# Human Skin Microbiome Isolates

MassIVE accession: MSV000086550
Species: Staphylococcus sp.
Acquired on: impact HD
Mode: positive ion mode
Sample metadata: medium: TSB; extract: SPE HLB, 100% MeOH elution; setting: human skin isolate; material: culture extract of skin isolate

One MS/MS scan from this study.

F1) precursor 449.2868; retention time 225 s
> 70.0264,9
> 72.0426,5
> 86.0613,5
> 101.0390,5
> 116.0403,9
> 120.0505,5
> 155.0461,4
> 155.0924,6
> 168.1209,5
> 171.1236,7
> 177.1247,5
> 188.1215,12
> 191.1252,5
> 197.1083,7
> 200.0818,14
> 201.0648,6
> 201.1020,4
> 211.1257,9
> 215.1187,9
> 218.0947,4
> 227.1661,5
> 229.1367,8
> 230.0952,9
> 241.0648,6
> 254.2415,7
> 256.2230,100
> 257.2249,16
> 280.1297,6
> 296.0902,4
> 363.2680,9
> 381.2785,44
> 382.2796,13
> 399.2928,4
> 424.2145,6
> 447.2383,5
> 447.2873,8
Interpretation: Small ions: 171.1236 C7H15N4O+, 155.0924 C6H11N4O+.
